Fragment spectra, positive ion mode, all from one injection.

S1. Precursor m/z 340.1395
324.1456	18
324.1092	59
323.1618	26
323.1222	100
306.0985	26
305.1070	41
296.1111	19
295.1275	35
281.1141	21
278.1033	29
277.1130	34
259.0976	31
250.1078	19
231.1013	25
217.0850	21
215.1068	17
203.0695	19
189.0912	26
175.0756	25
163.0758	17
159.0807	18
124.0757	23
The ion is C16H22NO7+. Confidence 0.99. It comes off at 2.7 min.
Peak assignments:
  m/z 278.1033 C14H16NO5+
  m/z 259.0976 C15H15O4+
  m/z 250.1078 C13H16NO4+
  m/z 231.1013 C14H15O3+
  m/z 215.1068 C14H15O2+
  m/z 203.0695 C12H11O3+
  m/z 189.0912 C12H13O2+
  m/z 175.0756 C11H11O2+
  m/z 163.0758 C10H11O2+
  m/z 159.0807 C11H11O+

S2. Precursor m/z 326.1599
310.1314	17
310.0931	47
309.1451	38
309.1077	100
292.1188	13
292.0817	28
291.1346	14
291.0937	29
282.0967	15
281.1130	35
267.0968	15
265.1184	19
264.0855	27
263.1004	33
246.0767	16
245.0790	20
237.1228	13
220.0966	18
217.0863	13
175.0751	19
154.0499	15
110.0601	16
By mass alone: 154.0499 C7H8NO3+, 110.0601 C6H8NO+. No confident formula. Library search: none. It comes off at 1.5 min.

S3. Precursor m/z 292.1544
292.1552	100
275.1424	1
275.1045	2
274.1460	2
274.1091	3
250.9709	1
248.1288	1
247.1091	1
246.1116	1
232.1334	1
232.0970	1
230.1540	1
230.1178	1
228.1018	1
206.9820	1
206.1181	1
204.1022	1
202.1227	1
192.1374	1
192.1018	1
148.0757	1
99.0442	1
Ion C16H22NO4+, likely [M+H]+ of C16H21NO4; structure open. Confidence 0.79. It comes off at 1.3 min.
Peak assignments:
  m/z 292.1552 precursor
  m/z 248.1288 C14H18NO3+
  m/z 232.1334 C14H18NO2+
  m/z 232.0970 C13H14NO3+
  m/z 230.1540 C15H20NO+
  m/z 230.1178 C14H16NO2+
  m/z 228.1018 C14H14NO2+
  m/z 206.1181 C12H16NO2+
  m/z 204.1022 C12H14NO2+
  m/z 202.1227 C13H16NO+
  m/z 192.1018 C11H14NO2+
  m/z 148.0757 C9H10NO+
  m/z 99.0442 C5H7O2+

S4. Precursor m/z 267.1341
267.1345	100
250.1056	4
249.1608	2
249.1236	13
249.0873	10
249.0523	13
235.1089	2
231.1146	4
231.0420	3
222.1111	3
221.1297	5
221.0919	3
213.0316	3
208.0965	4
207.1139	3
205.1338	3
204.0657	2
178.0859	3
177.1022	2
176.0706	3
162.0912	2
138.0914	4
The ion is C13H19N2O4+. This scan alone may not settle the call. Confidence 0.93. It comes off at 2.1 min.
Peak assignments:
  m/z 267.1345 precursor
  m/z 249.1236 C13H17N2O3+
  m/z 235.1089 C12H15N2O3+
  m/z 221.0919 C11H13N2O3+
  m/z 208.0965 C11H14NO3+
  m/z 207.1139 C11H15N2O2+
  m/z 205.1338 C12H17N2O+
  m/z 204.0657 C11H10NO3+
  m/z 178.0859 C10H12NO2+
  m/z 177.1022 C10H13N2O+
  m/z 176.0706 C10H10NO2+
  m/z 162.0912 C10H12NO+
  m/z 138.0914 C8H12NO+

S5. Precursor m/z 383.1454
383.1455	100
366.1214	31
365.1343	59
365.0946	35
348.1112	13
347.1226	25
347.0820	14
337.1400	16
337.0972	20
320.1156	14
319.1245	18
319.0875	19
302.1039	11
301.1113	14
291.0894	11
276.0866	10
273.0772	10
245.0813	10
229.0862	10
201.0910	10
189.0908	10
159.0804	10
Tentative composition C17H23N2O8+. It comes off at 2.0 min.

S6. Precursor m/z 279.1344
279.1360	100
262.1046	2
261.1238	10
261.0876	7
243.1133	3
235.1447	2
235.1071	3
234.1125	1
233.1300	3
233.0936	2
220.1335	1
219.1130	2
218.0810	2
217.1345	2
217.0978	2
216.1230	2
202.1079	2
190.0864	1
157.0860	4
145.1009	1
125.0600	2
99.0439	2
Losses from the precursor: H2O to 261.1238, 2 H2O to 243.1133, CH2O2 to 233.1300, C2H6O to 233.0936. By mass alone: 157.0860 C8H13O3+, 145.1009 C11H13+, 125.0600 C7H9O2+, 99.0439 C5H7O2+. No confident formula. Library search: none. It comes off at 1.3 min.

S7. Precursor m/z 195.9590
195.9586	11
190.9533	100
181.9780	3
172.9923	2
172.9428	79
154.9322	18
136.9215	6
Likely inorganic or metal-containing ion. Confidence 0.80. It comes off at 0.8 min.

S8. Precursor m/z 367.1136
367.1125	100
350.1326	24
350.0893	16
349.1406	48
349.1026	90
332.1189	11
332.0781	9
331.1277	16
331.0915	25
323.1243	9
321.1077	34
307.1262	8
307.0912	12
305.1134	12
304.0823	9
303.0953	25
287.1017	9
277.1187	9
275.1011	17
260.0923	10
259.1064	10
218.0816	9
The ion is C16H19N2O8+. It comes off at 1.3 min.

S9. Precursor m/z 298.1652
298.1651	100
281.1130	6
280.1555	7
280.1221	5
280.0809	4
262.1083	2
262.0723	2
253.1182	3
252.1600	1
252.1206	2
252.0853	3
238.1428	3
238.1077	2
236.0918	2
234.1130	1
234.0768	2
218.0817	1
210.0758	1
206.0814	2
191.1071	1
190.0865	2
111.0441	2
The ion is C15H24NO5+. Another ion of the same compound would help confirm this. It comes off at 1.6 min.

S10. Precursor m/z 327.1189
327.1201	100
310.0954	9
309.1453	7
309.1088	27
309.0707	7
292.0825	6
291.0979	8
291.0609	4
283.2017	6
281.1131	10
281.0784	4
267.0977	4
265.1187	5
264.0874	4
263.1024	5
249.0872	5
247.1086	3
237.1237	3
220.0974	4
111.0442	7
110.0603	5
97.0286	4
Ion C14H19N2O7+, likely [M+H]+ of C14H18N2O7; structure open. Confidence 0.72. It comes off at 0.9 min.
Peak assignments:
  m/z 327.1201 precursor
  m/z 309.1088 C14H17N2O6+
  m/z 292.0825 C14H14NO6+
  m/z 291.0979 C14H15N2O5+
  m/z 281.1131 C13H17N2O5+
  m/z 267.0977 C12H15N2O5+
  m/z 265.1187 C13H17N2O4+
  m/z 264.0874 C13H14NO5+
  m/z 263.1024 C13H15N2O4+
  m/z 249.0872 C12H13N2O4+
  m/z 247.1086 C13H15N2O3+
  m/z 237.1237 C12H17N2O3+
  m/z 220.0974 C12H14NO3+
  m/z 111.0442 C6H7O2+
  m/z 110.0603 C6H8NO+
  m/z 97.0286 C5H5O2+

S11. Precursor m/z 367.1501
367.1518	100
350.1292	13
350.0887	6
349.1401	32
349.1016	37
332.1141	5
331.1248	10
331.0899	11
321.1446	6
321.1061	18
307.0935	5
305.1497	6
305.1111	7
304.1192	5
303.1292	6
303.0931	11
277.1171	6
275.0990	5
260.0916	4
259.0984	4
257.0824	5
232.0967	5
Losses from the precursor: H2O to 349.1401, H2O + NH3 to 332.1141, CH2O2 to 321.1446. No confident formula. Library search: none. It comes off at 1.9 min.

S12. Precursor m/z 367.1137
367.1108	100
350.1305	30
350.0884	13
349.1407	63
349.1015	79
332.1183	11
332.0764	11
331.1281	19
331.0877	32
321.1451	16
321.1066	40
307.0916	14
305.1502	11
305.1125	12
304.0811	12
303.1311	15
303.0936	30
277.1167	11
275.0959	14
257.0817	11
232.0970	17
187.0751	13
Losses from the precursor: NH3 to 350.0884, H2O + NH3 to 332.0764, C2H4O2 to 307.0916. No confident formula. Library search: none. It comes off at 1.8 min.

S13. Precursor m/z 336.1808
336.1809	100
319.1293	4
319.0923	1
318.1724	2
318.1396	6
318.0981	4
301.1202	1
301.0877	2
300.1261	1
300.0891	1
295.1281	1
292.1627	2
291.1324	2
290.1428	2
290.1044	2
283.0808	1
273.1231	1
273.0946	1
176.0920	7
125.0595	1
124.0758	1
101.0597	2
Tentative composition C18H26NO5+. The call may need more than this one scan. It comes off at 2.2 min.

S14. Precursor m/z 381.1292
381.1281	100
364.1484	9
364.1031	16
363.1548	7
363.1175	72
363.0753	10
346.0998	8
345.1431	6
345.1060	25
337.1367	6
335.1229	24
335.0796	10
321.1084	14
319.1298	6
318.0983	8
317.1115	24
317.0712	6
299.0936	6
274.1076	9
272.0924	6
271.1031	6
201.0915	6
Losses from the precursor: NH3 to 364.1031, H2O to 363.1175, CH2O2 to 335.1229, C2H4O2 to 321.1084. No confident formula. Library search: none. It comes off at 1.7 min.

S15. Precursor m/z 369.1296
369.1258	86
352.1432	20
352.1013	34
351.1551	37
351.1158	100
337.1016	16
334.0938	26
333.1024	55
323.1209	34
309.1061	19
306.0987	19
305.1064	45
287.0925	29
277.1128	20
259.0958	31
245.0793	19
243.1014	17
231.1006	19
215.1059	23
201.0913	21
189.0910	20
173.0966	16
The ion is C16H21N2O8+. This scan alone may not settle the call. It comes off at 2.6 min.

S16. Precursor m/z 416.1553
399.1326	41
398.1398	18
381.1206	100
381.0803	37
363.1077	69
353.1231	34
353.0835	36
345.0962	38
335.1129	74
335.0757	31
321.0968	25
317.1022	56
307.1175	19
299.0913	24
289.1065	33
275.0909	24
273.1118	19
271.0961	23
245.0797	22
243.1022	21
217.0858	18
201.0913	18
Ion C18H26NO10+, likely [M+NH4]+ of C18H22O10; structure open. Confidence 0.98. It comes off at 2.6 min.
Peak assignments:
  m/z 363.1077 C18H19O8+
  m/z 353.1231 C17H21O8+
  m/z 345.0962 C18H17O7+
  m/z 335.1129 C17H19O7+
  m/z 335.0757 C16H15O8+
  m/z 321.0968 C16H17O7+
  m/z 317.1022 C17H17O6+
  m/z 307.1175 C16H19O6+
  m/z 299.0913 C17H15O5+
  m/z 289.1065 C16H17O5+
  m/z 275.0909 C15H15O5+
  m/z 273.1118 C16H17O4+
  m/z 271.0961 C16H15O4+
  m/z 243.1022 C15H15O3+
  m/z 217.0858 C13H13O3+
  m/z 201.0913 C13H13O2+

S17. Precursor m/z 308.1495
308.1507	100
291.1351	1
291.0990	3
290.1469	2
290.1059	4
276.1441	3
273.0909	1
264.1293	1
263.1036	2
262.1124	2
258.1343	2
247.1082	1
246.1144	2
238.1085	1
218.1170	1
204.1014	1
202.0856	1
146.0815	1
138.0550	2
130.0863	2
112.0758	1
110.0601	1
Tentative composition C16H22NO5+. The call may need more than this one scan. Confidence 0.80. It comes off at 1.0 min.
Peak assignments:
  m/z 308.1507 precursor
  m/z 258.1343 C12H20NO5+
  m/z 238.1085 C12H16NO4+
  m/z 218.1170 C13H16NO2+
  m/z 204.1014 C12H14NO2+
  m/z 202.0856 C12H12NO2+
  m/z 146.0815 C6H12NO3+
  m/z 138.0550 C7H8NO2+
  m/z 130.0863 C6H12NO2+
  m/z 112.0758 C6H10NO+
  m/z 110.0601 C6H8NO+

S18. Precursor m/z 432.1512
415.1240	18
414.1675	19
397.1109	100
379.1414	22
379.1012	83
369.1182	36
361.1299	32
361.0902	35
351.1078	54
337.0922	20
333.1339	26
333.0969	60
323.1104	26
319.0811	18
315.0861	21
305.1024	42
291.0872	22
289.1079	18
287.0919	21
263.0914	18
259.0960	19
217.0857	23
Ion C18H26NO11+, likely [M+NH4]+ of C18H22O11; structure open. Confidence 0.88. It comes off at 2.8 min.
Peak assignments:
  m/z 415.1240 C18H23O11+
  m/z 369.1182 C17H21O9+
  m/z 351.1078 C17H19O8+
  m/z 337.0922 C16H17O8+
  m/z 333.0969 C17H17O7+
  m/z 319.0811 C16H15O7+
  m/z 315.0861 C17H15O6+
  m/z 305.1024 C16H17O6+
  m/z 291.0872 C15H15O6+
  m/z 289.1079 C16H17O5+
  m/z 287.0919 C16H15O5+
  m/z 263.0914 C14H15O5+
  m/z 259.0960 C15H15O4+
  m/z 217.0857 C13H13O3+

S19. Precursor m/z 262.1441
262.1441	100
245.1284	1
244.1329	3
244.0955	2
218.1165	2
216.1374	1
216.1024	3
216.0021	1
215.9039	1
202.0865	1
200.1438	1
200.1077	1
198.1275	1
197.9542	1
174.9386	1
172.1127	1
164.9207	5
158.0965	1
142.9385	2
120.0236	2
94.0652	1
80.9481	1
Ion C15H20NO3+, likely [M+H]+ of C15H19NO3; structure open. It comes off at 0.7 min.

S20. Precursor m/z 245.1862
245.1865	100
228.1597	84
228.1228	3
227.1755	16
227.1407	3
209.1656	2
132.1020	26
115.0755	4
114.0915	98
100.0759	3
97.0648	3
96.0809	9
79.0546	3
[M+H]+ of C12H24N2O3, probably N-(6-aminohexanoyl)-6-aminohexanoic acid, NCCCCCC(=O)NCCCCCC(=O)O. Class: Fatty Acyls. Confidence 0.74. It comes off at 2.3 min.
Peak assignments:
  m/z 245.1865 precursor
  m/z 228.1597 C12H22NO3+
  m/z 227.1755 C12H23N2O2+
  m/z 132.1020 C6H14NO2+ (piece *NCCCCCC(=O)O)
  m/z 114.0915 C6H12NO+ (piece *C(=O)CCCCCN)
  m/z 96.0809 C6H10N+
Candidates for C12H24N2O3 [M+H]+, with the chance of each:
  N-(6-aminohexanoyl)-6-aminohexanoic acid, NCCCCCC(=O)NCCCCCC(=O)O (74%)
  other (26%)

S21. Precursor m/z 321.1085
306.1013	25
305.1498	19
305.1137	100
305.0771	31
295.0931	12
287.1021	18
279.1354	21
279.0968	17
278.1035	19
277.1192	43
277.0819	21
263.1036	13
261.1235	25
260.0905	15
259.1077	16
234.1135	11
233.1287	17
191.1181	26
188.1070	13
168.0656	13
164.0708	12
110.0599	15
The ion is C15H17N2O6+. Another ion of the same compound would help confirm this. Confidence 0.94. It comes off at 0.9 min.
Peak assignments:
  m/z 305.0771 C14H13N2O6+
  m/z 295.0931 C13H15N2O6+
  m/z 279.0968 C13H15N2O5+
  m/z 278.1035 C14H16NO5+
  m/z 277.1192 C14H17N2O4+
  m/z 277.0819 C13H13N2O5+
  m/z 263.1036 C13H15N2O4+
  m/z 259.1077 C14H15N2O3+
  m/z 234.1135 C13H16NO3+
  m/z 233.1287 C13H17N2O2+
  m/z 191.1181 C11H15N2O+
  m/z 188.1070 C12H14NO+
  m/z 168.0656 C8H10NO3+
  m/z 164.0708 C9H10NO2+
  m/z 110.0599 C6H8NO+

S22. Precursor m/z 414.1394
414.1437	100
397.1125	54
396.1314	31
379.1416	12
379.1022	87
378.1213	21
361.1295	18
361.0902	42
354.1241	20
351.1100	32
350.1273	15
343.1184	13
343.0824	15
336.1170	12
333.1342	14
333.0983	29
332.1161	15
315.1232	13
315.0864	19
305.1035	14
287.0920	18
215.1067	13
Losses from the precursor: NH3 to 397.1125, H2O + NH3 to 379.1022. No confident formula. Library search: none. It comes off at 2.3 min.

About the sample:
Source given for the study: environmental samples
MS platform: Q Exactive
Study design: Marine dissolved organic matter was extracted from seawater at Ocean Station Papa during the EXPORTS 2018 cruise. Dark bioassay incubations were sampled at initial and stationary phases to track changes in organic matter composition and bacterioplankton. The design compares initial and final time points within incubation experiments.
This injection: material: seawater dissolved organic matter extract; extract: PPL solid-phase extraction, methanol eluate
Study: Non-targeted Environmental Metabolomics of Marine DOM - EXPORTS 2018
